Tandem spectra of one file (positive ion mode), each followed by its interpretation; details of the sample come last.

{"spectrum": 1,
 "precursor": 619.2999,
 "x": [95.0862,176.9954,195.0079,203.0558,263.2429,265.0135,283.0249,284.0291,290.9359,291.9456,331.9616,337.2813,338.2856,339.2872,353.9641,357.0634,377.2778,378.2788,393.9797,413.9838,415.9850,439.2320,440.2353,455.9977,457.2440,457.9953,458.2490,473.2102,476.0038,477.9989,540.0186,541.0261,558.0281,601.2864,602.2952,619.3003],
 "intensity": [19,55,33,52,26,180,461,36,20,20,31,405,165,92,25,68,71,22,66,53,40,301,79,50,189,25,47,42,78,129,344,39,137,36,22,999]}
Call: Neutral losses: C6H10O5 to 457.2440, C6H12O6 to 439.2320. Eluted at 6.6 min.

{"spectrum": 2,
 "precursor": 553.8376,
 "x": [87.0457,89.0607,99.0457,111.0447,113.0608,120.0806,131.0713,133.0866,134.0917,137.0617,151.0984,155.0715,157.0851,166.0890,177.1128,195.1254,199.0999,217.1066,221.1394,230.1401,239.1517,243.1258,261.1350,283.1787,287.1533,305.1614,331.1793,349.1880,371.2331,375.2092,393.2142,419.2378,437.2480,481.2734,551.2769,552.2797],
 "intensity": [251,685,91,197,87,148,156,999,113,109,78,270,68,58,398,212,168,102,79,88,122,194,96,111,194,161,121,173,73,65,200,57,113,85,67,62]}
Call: By mass alone: 113.0608 C6H9O2+, 89.0607 C4H9O2+. Eluted at 4.2 min.

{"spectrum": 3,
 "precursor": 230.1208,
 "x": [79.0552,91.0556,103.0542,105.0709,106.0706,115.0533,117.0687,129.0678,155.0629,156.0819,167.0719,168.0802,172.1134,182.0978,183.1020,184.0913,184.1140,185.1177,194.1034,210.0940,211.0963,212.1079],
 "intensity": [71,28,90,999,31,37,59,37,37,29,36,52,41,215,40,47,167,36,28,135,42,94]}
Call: Neutral losses: CH2O2 to 184.1140. By mass alone: 79.0552 C6H7+. Ranked ion formulas (unconfirmed): C11H20NO2S+ (score 0.86, explains 76%). If right, neutral C11H19NO2S, [M+H]+. Eluted at 5.0 min.

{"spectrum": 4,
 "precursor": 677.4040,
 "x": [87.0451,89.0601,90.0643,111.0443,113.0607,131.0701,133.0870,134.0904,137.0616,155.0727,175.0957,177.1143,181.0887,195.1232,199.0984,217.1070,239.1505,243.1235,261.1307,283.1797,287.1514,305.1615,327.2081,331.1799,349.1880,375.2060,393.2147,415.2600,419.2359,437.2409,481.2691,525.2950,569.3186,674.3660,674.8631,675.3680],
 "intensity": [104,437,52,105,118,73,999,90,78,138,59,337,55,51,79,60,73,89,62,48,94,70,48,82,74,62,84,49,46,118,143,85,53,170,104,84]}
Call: By mass alone: 113.0607 C6H9O2+, 89.0601 C4H9O2+, 87.0451 C4H7O2+. Eluted at 4.5 min.

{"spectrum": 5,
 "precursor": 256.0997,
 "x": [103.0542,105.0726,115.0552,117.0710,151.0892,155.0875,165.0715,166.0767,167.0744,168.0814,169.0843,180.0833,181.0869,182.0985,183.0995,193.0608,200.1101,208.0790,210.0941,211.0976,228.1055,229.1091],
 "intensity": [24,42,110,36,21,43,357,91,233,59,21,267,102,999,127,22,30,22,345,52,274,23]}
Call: Neutral losses: CO to 228.1055, CH2O2 to 210.0941, C2H2O3 to 182.0985. Ranked ion formulas (unconfirmed): C12H18NO3S+ (score 0.85, explains 88%). If right, neutral C12H17NO3S, [M+H]+. Eluted at 4.4 min.

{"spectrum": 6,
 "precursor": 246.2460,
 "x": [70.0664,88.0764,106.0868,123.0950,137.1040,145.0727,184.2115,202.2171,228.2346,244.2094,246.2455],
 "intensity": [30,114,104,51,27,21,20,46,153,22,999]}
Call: Neutral losses: H2O to 228.2346. By mass alone: 106.0868 C4H12NO2+, 88.0764 C4H10NO+. Eluted at 5.0 min.

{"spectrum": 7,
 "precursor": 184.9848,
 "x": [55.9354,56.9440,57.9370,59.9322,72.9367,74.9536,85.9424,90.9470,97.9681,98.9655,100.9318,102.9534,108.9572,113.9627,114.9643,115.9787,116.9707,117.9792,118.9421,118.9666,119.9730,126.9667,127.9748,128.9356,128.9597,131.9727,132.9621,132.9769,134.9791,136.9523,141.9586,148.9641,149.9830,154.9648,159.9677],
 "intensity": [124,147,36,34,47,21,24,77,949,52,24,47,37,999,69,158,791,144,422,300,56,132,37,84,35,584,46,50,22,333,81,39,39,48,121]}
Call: Likely inorganic or metal-containing ion. Confidence 0.80. Eluted at 13.3 min.

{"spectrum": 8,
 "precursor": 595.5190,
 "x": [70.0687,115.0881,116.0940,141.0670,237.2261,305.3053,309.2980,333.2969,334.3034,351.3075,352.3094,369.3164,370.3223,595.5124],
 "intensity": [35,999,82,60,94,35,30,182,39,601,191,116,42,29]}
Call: Best ion formula, uncertain: C37H69O5+. What was isolated is the M+2 isotope of that ion. Eluted at 10.5 min.

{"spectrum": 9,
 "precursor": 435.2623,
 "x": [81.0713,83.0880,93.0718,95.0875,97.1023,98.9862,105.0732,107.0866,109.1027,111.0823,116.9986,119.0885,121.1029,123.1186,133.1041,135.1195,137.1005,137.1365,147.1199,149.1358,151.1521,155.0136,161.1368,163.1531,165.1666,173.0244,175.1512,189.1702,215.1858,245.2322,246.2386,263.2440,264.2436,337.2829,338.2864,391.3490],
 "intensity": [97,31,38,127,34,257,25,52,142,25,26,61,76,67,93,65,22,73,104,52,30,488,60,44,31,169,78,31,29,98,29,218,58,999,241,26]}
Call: Neutral losses: H3PO4 to 337.2829. By mass alone: 107.0866 C8H11+, 81.0713 C6H9+. Eluted at 7.1 min.

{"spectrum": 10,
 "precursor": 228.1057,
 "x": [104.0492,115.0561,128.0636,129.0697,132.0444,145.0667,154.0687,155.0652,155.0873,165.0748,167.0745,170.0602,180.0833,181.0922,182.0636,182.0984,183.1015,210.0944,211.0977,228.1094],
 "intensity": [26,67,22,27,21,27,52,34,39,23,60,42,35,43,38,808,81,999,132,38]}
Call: Neutral losses: H2O to 210.0944, CH2O2 to 182.0984. Best ion formula, uncertain: C11H18NO2S+. Confidence 0.65. Eluted at 5.0 min.

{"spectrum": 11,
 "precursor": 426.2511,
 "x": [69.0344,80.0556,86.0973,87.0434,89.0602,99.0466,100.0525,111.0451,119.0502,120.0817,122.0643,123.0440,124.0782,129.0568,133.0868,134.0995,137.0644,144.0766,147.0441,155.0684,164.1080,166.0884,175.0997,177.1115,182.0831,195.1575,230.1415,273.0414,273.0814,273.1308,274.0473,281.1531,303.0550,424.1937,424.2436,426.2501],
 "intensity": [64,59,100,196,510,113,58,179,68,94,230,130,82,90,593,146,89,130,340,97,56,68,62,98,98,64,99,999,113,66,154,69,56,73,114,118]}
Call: By mass alone: 111.0451 C6H7O2+, 89.0602 C4H9O2+, 87.0434 C4H7O2+. Eluted at 4.2 min.

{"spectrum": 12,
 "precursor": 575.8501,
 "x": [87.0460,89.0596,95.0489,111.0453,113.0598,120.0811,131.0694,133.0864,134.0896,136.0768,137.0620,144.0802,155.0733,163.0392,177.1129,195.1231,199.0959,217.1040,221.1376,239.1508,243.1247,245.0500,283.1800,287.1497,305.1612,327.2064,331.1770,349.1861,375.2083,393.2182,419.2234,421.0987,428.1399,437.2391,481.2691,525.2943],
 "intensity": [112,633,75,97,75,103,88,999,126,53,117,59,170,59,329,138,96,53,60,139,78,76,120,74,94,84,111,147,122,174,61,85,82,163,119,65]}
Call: By mass alone: 111.0453 C6H7O2+, 89.0596 C4H9O2+. Eluted at 4.3 min.

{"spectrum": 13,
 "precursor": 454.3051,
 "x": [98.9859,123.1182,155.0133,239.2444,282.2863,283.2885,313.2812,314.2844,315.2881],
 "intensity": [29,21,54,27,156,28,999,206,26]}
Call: Neutral losses: C2H8NO4P to 313.2812. Ranked ion formulas (unconfirmed): C27H40N3O3+ (score 0.09, explains 80%). Eluted at 7.0 min.

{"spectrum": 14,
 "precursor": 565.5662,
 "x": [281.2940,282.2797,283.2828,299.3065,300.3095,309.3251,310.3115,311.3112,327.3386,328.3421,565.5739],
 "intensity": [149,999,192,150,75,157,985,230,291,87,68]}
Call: Likely N-[2-(hexadecanoylamino)ethyl]octadecanamide, CCCCCCCCCCCCCCCCCC(=O)NCCNC(=O)CCCCCCCCCCCCCCC or a close isomer (C36H72N2O2, [M+H]+). Likely class: Fatty Acyls. Confidence 0.73. Eluted at 13.1 min.
Structure candidates for C36H72N2O2 [M+H]+, most likely first: N-[2-(hexadecanoylamino)ethyl]octadecanamide, CCCCCCCCCCCCCCCCCC(=O)NCCNC(=O)CCCCCCCCCCCCCCC: 0.73 | none of these: 0.27

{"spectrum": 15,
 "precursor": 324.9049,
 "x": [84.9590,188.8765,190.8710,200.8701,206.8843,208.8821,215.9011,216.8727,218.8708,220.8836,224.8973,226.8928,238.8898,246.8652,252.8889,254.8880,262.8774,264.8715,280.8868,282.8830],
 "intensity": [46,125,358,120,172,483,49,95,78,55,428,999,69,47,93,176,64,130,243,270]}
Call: Likely inorganic or metal-containing ion. Confidence 0.80. Eluted at 13.3 min.

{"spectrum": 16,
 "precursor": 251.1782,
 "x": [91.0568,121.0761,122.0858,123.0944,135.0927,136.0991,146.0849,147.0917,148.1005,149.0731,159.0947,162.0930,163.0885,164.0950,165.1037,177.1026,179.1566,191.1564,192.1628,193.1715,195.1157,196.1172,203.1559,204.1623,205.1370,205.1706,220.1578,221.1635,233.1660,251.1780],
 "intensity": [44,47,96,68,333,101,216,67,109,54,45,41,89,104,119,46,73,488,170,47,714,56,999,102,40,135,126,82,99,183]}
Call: Neutral losses: CH2O2 to 205.1706, C4H8 to 195.1157, C2H4O2 to 191.1564. C14H23N2O2+; most likely C14H22N2O2 as [M+H]+. No structure assigned. Eluted at 4.9 min.

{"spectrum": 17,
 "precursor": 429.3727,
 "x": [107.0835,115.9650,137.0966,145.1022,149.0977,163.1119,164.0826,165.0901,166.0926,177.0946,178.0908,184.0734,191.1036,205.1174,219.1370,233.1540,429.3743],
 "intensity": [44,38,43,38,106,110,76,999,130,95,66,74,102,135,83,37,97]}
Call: C29H49O2+; most likely C29H48O2 as [M+H]+. No structure assigned. Likely class: Prenol lipids. Confidence 0.72. Eluted at 13.2 min.
Structure candidates for C29H48O2 [M+H]+, most likely first: C=C(C)CCCC(C)CCCC(C)CCCC1(C)CCc2c(C)c(O)c(C)c(C)c2O1: 0.30 | C=C(C)C(CCC(C)CCCC(C)C)CCC1(C)CCc2c(C)c(O)c(C)c(C)c2O1: 0.03 | none of these: 0.67

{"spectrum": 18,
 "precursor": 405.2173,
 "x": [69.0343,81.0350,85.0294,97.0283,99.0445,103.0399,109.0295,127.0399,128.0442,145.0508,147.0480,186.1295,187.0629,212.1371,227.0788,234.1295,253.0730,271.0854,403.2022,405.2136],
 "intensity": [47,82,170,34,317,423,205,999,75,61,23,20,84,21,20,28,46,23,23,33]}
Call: Best ion formula, uncertain: C19H33O9+. Confidence 0.73. Eluted at 4.6 min.

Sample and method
Source given for the study: food metagenome
Acquired on: maXis
This injection: material: Chocolate_syrup_thin_type; extract: ethanol-water (19:1); setting: solid material, frozen; method: C18 reverse phase UHPLC, ESI positive, Bruker maXis impact HD; food category: food_source_plant
Study: GFOP - Food - Beverage - Data set 1
Tags: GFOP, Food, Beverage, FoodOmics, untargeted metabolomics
